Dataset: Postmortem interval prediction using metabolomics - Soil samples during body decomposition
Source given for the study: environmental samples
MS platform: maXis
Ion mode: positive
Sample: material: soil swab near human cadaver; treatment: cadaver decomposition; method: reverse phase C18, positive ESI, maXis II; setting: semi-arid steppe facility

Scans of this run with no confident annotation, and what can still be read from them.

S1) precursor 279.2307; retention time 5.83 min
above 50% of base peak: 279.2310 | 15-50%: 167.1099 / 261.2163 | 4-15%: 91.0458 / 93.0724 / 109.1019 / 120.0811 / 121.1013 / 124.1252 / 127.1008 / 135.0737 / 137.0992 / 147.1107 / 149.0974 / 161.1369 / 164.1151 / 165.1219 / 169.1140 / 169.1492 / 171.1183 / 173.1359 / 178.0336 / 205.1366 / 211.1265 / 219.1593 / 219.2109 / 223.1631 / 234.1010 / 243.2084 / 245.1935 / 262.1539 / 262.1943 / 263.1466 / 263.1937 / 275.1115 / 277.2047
Mass differences fit 2 H2O to 243.2084, C2H4O2 to 219.2109. Fragments with one fitting formula: 109.1019 C8H13+.

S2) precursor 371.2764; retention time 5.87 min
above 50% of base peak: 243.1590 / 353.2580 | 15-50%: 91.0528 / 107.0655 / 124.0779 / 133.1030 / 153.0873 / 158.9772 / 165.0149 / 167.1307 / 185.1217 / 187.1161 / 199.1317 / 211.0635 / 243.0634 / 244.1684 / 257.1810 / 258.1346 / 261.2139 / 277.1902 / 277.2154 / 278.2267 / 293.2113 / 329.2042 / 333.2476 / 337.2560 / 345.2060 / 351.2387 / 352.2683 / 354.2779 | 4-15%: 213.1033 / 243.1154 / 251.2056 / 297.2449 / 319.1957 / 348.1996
Ion formula probably C21H39O5+. This scan alone may not settle the call. Much of the strong signal is not assigned to this ion.

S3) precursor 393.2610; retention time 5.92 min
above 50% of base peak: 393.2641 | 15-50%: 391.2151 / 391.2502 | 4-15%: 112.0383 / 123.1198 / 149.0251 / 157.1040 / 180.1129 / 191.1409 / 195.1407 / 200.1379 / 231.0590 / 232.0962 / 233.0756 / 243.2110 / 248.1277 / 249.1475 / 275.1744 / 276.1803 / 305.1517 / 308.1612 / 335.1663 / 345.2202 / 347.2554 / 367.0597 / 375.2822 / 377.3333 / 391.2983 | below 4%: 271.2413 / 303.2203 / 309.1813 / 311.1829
Ion formula probably C21H38NaO5+. This ion alone may not settle the call.

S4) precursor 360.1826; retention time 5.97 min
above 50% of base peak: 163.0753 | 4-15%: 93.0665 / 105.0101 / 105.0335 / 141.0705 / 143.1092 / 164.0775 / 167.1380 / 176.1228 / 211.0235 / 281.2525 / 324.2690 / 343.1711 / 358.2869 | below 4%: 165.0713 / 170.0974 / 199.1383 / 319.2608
Tentatively Di(propylene glycol) dibenzoate, CC(COCC(C)OC(=O)c1ccccc1)OC(=O)c1ccccc1 or a related isomer (C20H22O5, [M+NH4]+). This scan alone may not settle the call.
Peak assignments: 163.0753 = C10H11O2+; 141.0705 = C11H9+; 105.0335 = C7H5O+
Chance of each structure for C20H22O5 [M+NH4]+: Di(propylene glycol) dibenzoate, CC(COCC(C)OC(=O)c1ccccc1)OC(=O)c1ccccc1, p=26%; 2-(2-benzoyloxypropoxy)propyl benzoate, CC(COC(=O)c1ccccc1)OCC(C)OC(=O)c1ccccc1, p=9%; 2-(1-benzoyloxypropan-2-yloxy)propyl benzoate, CC(COC(=O)c1ccccc1)OC(C)COC(=O)c1ccccc1, p=8%; 3-(3-benzoyloxypropoxy)propyl benzoate, O=C(OCCCOCCCOC(=O)c1ccccc1)c1ccccc1, p=6%; none of these, p=51%

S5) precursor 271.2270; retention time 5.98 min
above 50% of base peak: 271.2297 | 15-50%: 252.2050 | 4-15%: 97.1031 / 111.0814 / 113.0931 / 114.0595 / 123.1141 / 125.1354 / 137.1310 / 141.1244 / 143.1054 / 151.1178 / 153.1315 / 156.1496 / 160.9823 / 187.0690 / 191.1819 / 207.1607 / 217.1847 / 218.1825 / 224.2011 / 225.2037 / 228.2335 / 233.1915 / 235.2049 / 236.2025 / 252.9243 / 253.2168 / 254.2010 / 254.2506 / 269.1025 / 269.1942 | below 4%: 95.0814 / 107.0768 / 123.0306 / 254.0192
Ion formula probably C16H31O3+. This scan alone may not settle the call.

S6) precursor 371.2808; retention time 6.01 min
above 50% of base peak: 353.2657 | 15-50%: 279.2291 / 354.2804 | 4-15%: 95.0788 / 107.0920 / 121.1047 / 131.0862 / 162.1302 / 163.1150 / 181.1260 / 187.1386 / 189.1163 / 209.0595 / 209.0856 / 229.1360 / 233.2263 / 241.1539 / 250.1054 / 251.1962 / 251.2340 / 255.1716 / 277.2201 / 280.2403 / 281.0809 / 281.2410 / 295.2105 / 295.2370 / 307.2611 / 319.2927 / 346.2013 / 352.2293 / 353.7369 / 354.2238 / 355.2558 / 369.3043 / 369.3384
Ion formula probably C21H39O5+. This scan alone may not settle the call.
Peak assignments: 353.2657 = C21H37O4+ (H2O lost); 307.2611 = C20H35O2+ (CH2O2 + H2O lost); 279.2291 = C18H31O2+ (C3H8O3 lost); 255.1716 = C18H23O+; 251.2340 = C17H31O+; 233.2263 = C17H29+; 131.0862 = C10H11+

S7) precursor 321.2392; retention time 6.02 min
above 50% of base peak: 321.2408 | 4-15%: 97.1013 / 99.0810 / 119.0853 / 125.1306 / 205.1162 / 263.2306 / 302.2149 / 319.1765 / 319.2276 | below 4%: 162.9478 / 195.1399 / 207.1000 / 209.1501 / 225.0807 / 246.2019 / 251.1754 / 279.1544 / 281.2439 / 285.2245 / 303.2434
Fragments with one fitting formula: 125.1306 C9H17+, 97.1013 C7H13+.

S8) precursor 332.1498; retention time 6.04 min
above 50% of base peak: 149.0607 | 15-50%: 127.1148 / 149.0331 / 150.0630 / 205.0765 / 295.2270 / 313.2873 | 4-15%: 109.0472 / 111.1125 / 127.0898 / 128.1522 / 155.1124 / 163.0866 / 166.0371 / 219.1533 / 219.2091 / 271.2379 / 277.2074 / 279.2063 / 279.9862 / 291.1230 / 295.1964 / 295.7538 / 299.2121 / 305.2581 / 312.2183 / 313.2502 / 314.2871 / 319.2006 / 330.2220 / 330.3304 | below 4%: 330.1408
Ion formula probably C18H22NO5+.

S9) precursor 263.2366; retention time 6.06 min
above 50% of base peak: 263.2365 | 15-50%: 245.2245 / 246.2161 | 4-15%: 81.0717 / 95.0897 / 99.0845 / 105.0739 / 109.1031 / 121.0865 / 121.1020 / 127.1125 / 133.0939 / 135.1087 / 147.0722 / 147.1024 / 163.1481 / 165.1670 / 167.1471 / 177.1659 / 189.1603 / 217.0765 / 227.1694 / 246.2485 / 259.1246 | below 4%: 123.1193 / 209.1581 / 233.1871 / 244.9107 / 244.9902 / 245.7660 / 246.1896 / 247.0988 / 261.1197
The ion is C18H31O+.

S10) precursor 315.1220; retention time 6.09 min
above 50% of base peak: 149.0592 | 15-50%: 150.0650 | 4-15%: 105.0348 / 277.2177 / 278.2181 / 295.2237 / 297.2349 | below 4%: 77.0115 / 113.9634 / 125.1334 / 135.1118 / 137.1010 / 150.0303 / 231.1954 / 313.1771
Tentatively Diethylene glycol dibenzoate, O=C(OCCOCCOC(=O)c1ccccc1)c1ccccc1 or a related isomer (C18H18O5, [M+H]+).
Peak assignments: 149.0592 = C9H9O2+; 105.0348 = C7H5O+
Chance of each structure for C18H18O5 [M+H]+: Diethylene glycol dibenzoate, O=C(OCCOCCOC(=O)c1ccccc1)c1ccccc1, p=43%; none of these, p=57%

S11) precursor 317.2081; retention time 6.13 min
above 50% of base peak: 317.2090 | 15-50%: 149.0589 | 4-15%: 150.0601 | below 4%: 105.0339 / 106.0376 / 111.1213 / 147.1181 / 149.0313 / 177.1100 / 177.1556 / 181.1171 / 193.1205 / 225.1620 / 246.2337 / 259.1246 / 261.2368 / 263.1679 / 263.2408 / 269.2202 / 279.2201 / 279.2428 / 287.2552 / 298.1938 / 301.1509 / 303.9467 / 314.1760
C18H30NaO3+; most likely C18H30O3 as [M+Na]+. No structure assigned. This ion alone may not settle the call.
Peak assignments: 317.2090 = C18H30NaO3+ (precursor); 147.1181 = C11H15+; 105.0339 = C7H5O+

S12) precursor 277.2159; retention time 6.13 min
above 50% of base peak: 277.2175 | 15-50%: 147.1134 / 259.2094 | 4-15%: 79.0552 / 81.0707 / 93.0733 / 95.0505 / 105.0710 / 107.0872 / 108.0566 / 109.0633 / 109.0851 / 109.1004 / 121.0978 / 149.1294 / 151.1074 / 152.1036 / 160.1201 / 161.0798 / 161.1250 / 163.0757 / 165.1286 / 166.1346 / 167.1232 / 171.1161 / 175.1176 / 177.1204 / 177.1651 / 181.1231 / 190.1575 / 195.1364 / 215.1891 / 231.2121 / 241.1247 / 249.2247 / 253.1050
The ion is C18H29O2+.

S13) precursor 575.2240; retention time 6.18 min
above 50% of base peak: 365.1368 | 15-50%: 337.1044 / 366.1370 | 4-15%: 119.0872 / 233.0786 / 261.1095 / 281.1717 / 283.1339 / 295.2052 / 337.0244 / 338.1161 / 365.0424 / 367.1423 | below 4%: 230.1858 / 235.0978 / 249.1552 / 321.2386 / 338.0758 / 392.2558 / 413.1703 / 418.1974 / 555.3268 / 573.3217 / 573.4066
C31H36NaO9+; most likely C31H36O9 as [M+Na]+. No structure assigned. This scan alone may not settle the call.
Peak assignments: 283.1339 = C18H19O3+; 119.0872 = C9H11+

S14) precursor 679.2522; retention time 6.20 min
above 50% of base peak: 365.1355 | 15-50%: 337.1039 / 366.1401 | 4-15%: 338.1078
Ranked ion formulas (unconfirmed): C40H39O10+ (score 0.17, explains 89%).

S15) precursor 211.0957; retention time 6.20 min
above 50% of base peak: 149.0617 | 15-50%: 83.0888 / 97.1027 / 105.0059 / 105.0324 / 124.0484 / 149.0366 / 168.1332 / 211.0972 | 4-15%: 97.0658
The ion is C11H15O4+. This scan alone may not settle the call. Much of the strong signal is not assigned to this ion.

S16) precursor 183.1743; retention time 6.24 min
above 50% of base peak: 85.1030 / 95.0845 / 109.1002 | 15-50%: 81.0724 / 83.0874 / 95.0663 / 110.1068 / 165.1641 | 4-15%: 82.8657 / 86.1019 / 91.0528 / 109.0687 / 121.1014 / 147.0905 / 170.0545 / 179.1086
Tentatively Dodecanoic acid, CCCCCCCCCCCC(=O)O or a related isomer (C12H24O2, [M+H-H2O]+).
Peak assignments: 165.1641 = C12H21+ (H2O lost); 121.1014 = C9H13+ (C3H10O lost); 109.1002 = C8H13+ (C4H10O lost); 95.0845 = C7H11+ (C5H12O lost); 85.1030 = C6H13+ (C6H10O lost)
Chance of each structure for C12H24O2 [M+H-H2O]+: Dodecanoic acid, CCCCCCCCCCCC(=O)O, p=60%; none of these, p=40%
